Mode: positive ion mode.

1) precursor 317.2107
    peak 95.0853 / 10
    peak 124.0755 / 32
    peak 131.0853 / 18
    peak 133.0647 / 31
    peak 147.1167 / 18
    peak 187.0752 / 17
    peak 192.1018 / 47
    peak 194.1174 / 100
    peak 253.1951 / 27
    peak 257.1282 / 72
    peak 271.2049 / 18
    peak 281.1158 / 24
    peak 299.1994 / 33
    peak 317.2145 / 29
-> Composition C20H29O3+; not identified further. Much of the strong signal is not assigned to this ion. Eluted at 197 s.

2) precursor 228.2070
    peak 67.0547 / 13 C5H7+ (C7H19N3O lost)
    peak 72.0810 / 100 C4H10N+ (C8H16N2O lost)
    peak 81.0702 / 7 C6H9+ (C6H17N3O lost)
    peak 109.1012 / 23 C8H13+ (C4H13N3O lost)
    peak 126.0915 / 23 C7H12NO+ (C5H14N2 lost)
    peak 128.9509 / 9
    peak 146.9615 / 6
    peak 156.1383 / 52 C9H18NO+ (C3H8N2 lost)
    peak 163.9400 / 49
    peak 181.9514 / 21
    peak 183.1490 / 63 C10H19N2O+ (C2H7N lost)
    peak 186.1127 / 25
    peak 186.9563 / 8
    peak 196.0959 / 6
-> Best ion formula, uncertain: C12H26N3O+. This scan alone may not settle the call. Confidence 0.90. Eluted at 199 s.

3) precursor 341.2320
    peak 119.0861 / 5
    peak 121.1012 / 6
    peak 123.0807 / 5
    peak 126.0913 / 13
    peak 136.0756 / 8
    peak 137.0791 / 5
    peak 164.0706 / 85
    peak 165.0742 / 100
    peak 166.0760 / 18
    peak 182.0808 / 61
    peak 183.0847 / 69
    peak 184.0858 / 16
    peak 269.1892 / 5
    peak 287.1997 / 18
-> Best ion formula, uncertain: C19H33O5+. This ion alone may not settle the call. Much of the strong signal is not assigned to this ion. Eluted at 200 s.

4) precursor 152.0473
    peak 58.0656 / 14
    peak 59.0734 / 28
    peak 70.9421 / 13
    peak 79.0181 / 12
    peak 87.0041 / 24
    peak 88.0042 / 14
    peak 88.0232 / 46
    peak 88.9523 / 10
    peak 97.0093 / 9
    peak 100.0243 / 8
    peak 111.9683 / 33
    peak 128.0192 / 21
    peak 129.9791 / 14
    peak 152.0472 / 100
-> Best ion formula, uncertain: C6H11KNO+. This ion alone may not settle the call. Much of the strong signal is not assigned to this ion. Eluted at 201 s.

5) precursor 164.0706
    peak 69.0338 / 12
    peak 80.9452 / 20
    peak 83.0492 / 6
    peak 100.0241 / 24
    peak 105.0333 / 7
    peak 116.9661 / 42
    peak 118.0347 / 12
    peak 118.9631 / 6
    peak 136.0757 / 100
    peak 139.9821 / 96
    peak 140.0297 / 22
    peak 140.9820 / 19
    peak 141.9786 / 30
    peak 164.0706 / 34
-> Best ion formula, uncertain: C9H10NO2+. This ion alone may not settle the call. Much of the strong signal is not assigned to this ion. Eluted at 201 s.

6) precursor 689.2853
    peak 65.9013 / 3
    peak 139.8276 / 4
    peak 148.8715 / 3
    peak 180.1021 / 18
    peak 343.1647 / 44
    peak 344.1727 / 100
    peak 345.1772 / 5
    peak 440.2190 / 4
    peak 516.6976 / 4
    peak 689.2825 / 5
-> Ranked ion formulas (unconfirmed): C41H41N2O8+ (score 0.20, explains 77%). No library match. Eluted at 202 s.

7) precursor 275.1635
    peak 95.0855 / 5 C7H11+ (C10H12O3 lost)
    peak 107.0494 / 6 C7H7O+ (C10H16O2 lost)
    peak 121.0651 / 5 C8H9O+ (C9H14O2 lost)
    peak 133.1015 / 5 C10H13+ (C7H10O3 lost)
    peak 145.1014 / 5 C11H13+ (C6H10O3 lost)
    peak 147.0807 / 27 C10H11O+ (C7H12O2 lost)
    peak 147.1170 / 5 C11H15+ (C6H8O3 lost)
    peak 159.0802 / 6 C11H11O+ (C6H12O2 lost)
    peak 159.1162 / 5 C12H15+ (C5H8O3 lost)
    peak 171.1174 / 16 C13H15+ (C4H8O3 lost)
    peak 210.9508 / 31
    peak 229.1588 / 20 C16H21O+ (CH2O2 lost)
    peak 229.9279 / 5
    peak 275.1642 / 100 precursor
-> Likely formula C17H22O3 ([M+H]+, ion C17H23O3+). Confidence 0.84. Eluted at 203 s.
Ranked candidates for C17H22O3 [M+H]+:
- Podocarpic acid, CC1(C(=O)O)CCCC2(C)c3cc(O)ccc3CCC12 (37%)
- CC12CCC(=O)C=C1CCC1C2=CCCC1(C)C(=O)O (6%)
- CC12CCCC3(OC1=O)C2CC=C1CC(=O)CCC13C (5%)
- 13-Hydroxy-8,11,13-podocarpatrien-18-oic acid, CC1(C(=O)O)CCCC2(C)c3ccc(O)cc3CCC12 (4%)
- something else (48%)

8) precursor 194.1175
    peak 58.0656 / 18 C3H8N+ (C8H8O2 lost)
    peak 91.0540 / 1
    peak 105.0698 / 2
    peak 107.0491 / 2 C7H7O+ (C4H9NO lost)
    peak 111.9685 / 1
    peak 112.9668 / 1
    peak 133.1010 / 2
    peak 135.0440 / 53 C8H7O2+ (C3H9N lost)
    peak 136.0474 / 2
    peak 147.1166 / 2
    peak 170.9732 / 2
    peak 175.1116 / 2
    peak 194.1175 / 100 precursor
-> [M]+ of C11H16NO2; best candidate, uncertain: (4-carboxyphenyl)methyl-trimethylazanium, C[N+](C)(C)Cc1ccc(C(=O)O)cc1. Confidence 0.57. Eluted at 203 s.
Ranked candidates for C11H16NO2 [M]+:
- (4-carboxyphenyl)methyl-trimethylazanium, C[N+](C)(C)Cc1ccc(C(=O)O)cc1 (57%)
- (3-carboxyphenyl)methyl-trimethylazanium, C[N+](C)(C)Cc1cccc(C(=O)O)c1 (6%)
- something else (37%)

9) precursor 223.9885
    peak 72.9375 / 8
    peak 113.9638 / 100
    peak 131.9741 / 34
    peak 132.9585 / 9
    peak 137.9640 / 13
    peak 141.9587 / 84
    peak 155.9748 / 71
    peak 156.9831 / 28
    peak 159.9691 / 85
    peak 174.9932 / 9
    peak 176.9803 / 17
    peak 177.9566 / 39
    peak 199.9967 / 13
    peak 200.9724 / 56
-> Reads as inorganic or metal-containing ion. Confidence 0.80. Eluted at 205 s.

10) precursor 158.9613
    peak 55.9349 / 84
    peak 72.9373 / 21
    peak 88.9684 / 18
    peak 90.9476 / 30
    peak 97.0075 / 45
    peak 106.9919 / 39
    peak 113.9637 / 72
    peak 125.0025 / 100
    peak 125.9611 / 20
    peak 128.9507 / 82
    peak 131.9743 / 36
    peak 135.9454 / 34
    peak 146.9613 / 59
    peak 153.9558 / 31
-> Reads as inorganic or metal-containing ion. Confidence 0.80. Eluted at 206 s.

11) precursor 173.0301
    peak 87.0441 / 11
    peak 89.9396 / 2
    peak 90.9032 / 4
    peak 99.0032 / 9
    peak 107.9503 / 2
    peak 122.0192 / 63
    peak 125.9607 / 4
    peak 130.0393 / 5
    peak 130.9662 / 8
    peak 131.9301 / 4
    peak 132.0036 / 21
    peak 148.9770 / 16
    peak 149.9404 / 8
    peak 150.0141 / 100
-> Reads as inorganic or metal-containing ion. This scan alone may not settle the call. Confidence 0.78. Eluted at 206 s.

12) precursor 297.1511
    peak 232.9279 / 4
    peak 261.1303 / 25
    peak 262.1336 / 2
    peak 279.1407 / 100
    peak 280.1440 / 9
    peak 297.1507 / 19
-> Precursor loses H2O to 279.1407, 2 H2O to 261.1303. Ranked ion formulas (unconfirmed): C16H25O3S+ (score 0.81, explains 69%). If right, neutral C16H24O3S, [M+H]+. Under C16H25O3S+: peaks explained: 279.1407 C16H23O2S+, 261.1303 C16H21OS+. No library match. Eluted at 206 s.

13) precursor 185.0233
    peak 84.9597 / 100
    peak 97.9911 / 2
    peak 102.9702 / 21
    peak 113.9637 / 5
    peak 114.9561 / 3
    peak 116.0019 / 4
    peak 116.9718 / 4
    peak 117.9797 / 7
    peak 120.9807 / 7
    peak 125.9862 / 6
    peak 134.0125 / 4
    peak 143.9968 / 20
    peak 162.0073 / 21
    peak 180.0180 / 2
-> Reads as calcium adduct ion (CaC5H9N2O3+). Confidence 0.93. Eluted at 206 s.

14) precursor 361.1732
    peak 81.0700 / 17 C6H9+
    peak 91.0544 / 8 C7H7+
    peak 95.0853 / 6 C7H11+
    peak 107.0856 / 6 C8H11+
    peak 121.1012 / 8 C9H13+
    peak 123.0801 / 6 C8H11O+
    peak 137.0966 / 8 C9H13O+
    peak 204.0629 / 41 C9H11NNaO3+ (C8H15NO2 lost)
    peak 257.1156 / 7 C14H18NaO3+ (C3H8N2O2 lost)
    peak 291.1952 / 9
    peak 309.2051 / 18
    peak 315.1590 / 15
    peak 343.1543 / 16
    peak 361.1717 / 100 precursor
-> Best ion formula, uncertain: C17H26N2NaO5+. This ion alone may not settle the call. Confidence 0.70. Eluted at 207 s.

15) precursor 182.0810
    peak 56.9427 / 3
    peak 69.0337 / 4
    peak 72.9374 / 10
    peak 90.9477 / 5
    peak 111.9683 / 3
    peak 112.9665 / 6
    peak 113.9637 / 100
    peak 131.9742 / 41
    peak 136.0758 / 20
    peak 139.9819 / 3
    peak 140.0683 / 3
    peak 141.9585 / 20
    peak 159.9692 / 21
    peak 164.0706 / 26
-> Best ion formula, uncertain: C9H12NO3+. Much of the strong signal is not assigned to this ion. Eluted at 207 s.

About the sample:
Organism: Mus musculus
MS platform: Q Exactive
Study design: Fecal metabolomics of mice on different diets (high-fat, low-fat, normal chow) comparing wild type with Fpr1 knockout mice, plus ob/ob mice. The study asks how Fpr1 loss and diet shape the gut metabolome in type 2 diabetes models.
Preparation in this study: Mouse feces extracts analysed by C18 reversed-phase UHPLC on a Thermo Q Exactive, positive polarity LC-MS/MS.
Sample: medium: high-fat diet; genotype: wild type; material: feces
Data set: SEED - Fpr1
Tags: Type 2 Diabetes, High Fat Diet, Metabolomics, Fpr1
